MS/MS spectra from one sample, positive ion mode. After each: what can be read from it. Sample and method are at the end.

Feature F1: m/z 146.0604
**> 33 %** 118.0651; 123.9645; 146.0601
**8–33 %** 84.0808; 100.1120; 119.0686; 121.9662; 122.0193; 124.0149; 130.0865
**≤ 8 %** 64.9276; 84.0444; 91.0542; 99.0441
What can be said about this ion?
Composition C9H8NO+; not identified further. RT 159 s.

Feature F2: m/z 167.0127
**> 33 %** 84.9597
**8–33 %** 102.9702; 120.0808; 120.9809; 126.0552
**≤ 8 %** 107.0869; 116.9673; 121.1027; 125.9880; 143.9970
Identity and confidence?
Likely calcium adduct ion: CaC5H7N2O2+. A better scan would help confirm this. (p = 0.84). RT 159 s.

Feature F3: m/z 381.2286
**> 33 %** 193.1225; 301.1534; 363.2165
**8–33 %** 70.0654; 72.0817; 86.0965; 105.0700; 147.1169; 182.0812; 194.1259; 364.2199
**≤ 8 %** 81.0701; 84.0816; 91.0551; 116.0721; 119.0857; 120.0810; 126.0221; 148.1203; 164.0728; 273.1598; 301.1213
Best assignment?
Precursor loses H2O to 363.2165. Low-mass fragments fit 147.1169 C11H15+, 120.0810 C8H10N+, 119.0857 C9H11+, 105.0700 C8H9+, 91.0551 C7H7+, 86.0965 C5H12N+, 72.0817 C4H10N+, 70.0654 C4H8N+. Commonly read as 86.0965 (leucine or isoleucine immonium), though other structures fit. Formula: undetermined. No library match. RT 160 s.

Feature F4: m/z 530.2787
**> 33 %** 70.0653 [C4H8N+]; 72.0810 [C4H10N+]; 86.0964 [C5H12N+]; 126.0220 [C2H8NO3S+]; 323.2356 [C23H31O+]; 351.2320 [C24H31O2+]; 369.2415 [C24H33O3+]
**8–33 %** 84.0453 [C4H6NO+]; 95.0855 [C7H11+]; 102.0561; 120.0811 [C8H10N+]; 129.1022; 136.0759 [C8H10NO+]; 145.1030; 157.1022 [C12H13+]; 159.0941; 159.1189; 185.1347 [C11H21S+]; 197.1343; 199.1514 [C12H23S+]; 201.1276 [C14H17O+]; 208.0673; 211.1509 [C13H23S+]; 215.1431 [C15H19O+]; 227.1458 [C13H23OS+]; 243.1398 [C13H23O2S+]; 305.2314; 324.2451 [C23H32O+•]; 333.2205 [C24H29O+]; 341.2544; 352.2406 [C24H32O2+•]; 387.2609; 494.2576 [C26H40NO6S+ loss of 2 H2O]; 495.2702; 512.2682 [C26H42NO7S+ loss of H2O]; 513.2801
Annotation?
Ion C26H44NO8S+, likely [M+H]+ of C26H43NO8S; structure open. Class: Steroids and steroid derivatives. A better scan would help confirm this. (p = 0.84). RT 160 s.
Ranked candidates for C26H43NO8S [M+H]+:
- CC(C=CC(=O)NCCS(=O)(=O)O)C1CCC2C3C(O)C(O)C4CC(O)CCC4(C)C3CC(O)C12C 0.13
- CC(CCC(=O)NCCS(=O)(=O)O)C1CCC2C3C(O)CC4CC(O)CCC4(C)C3C(O)C(=O)C12C (in silico) 0.04
- other 0.83

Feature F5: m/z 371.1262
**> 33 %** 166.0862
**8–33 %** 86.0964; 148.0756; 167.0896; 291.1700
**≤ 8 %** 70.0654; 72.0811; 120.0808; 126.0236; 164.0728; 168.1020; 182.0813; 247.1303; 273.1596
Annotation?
Precursor loses SO3 to 291.1700. Low-mass fragments fit 120.0808 C8H10N+, 86.0964 C5H12N+, 70.0654 C4H8N+. Formula candidates: C16H23N2O6S+ (88% of fragment height). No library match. RT 160 s.

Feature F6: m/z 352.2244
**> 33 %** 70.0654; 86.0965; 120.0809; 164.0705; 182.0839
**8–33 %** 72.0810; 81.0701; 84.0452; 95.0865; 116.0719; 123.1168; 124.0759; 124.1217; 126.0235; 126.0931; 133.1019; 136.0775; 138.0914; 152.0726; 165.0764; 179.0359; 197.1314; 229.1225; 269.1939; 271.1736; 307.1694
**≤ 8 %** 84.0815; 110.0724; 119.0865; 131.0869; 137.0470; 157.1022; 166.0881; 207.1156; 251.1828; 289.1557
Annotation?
Low-mass fragments fit 157.1022 C12H13+, 133.1019 C10H13+, 123.1168 C9H15+, 120.0809 C8H10N+, 119.0865 C9H11+, 95.0865 C7H11+, 86.0965 C5H12N+, 84.0815 C5H10N+, 84.0452 C4H6NO+, 81.0701 C6H9+, 72.0810 C4H10N+, 70.0654 C4H8N+. Commonly read as 120.0809 (phenylalanine immonium), 86.0965 (leucine or isoleucine immonium), 70.0654 (proline immonium), though other structures fit. Formula: undetermined. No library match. RT 161 s.

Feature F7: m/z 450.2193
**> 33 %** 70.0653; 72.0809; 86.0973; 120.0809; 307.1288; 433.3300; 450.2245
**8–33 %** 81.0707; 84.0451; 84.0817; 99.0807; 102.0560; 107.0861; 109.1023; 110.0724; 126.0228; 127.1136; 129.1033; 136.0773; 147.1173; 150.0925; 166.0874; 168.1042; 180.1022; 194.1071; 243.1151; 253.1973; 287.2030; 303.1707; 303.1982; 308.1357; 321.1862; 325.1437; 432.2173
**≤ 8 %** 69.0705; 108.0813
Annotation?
Low-mass fragments fit 166.0874 C9H12NO2+, 150.0925 C9H12NO+, 147.1173 C11H15+, 129.1033 C6H13N2O+, 120.0809 C8H10N+, 109.1023 C8H13+, 108.0813 C7H10N+, 107.0861 C8H11+, 102.0560 C4H8NO2+, 86.0973 C5H12N+, 84.0817 C5H10N+, 84.0451 C4H6NO+, 81.0707 C6H9+, 72.0809 C4H10N+, 70.0653 C4H8N+, 69.0705 C5H9+. Commonly read as 120.0809 (phenylalanine immonium), 86.0973 (leucine or isoleucine immonium), 84.0817 (lysine or pipecolate immonium), though other structures fit. Formula: undetermined. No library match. RT 162 s.

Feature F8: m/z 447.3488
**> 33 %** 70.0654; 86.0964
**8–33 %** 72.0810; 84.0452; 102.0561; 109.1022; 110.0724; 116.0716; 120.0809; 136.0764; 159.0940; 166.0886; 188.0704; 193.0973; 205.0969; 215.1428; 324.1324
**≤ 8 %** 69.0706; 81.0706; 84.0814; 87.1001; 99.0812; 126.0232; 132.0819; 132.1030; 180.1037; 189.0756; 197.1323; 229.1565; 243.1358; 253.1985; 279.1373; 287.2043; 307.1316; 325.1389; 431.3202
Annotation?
Low-mass fragments fit 136.0764 C8H10NO+, 120.0809 C8H10N+, 116.0716 C5H10NO2+, 109.1022 C8H13+, 102.0561 C4H8NO2+, 86.0964 C5H12N+, 84.0814 C5H10N+, 84.0452 C4H6NO+, 72.0810 C4H10N+, 70.0654 C4H8N+. Commonly read as 136.0764 (tyrosine immonium), 120.0809 (phenylalanine immonium), 86.0964 (leucine or isoleucine immonium), though other structures fit. Formula: undetermined. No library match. RT 162 s.

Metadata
Source: Mus musculus
Mass spectrometer: Q-Exactive
Preparation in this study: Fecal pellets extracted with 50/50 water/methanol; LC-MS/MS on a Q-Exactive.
Sample metadata: genotype: LDLR knockout; latitude and longitude as deposited: 32.84 N, 117.26 W; dose: 8 weeks; treatment: room air control; medium: high-fat diet; material: feces; setting: On counter; extract: 50/50 water/methanol; cage: 4; time: collection 7
Dataset: Mouse Fecal Metabolites
Keywords: Mouse, Fecal, Feces
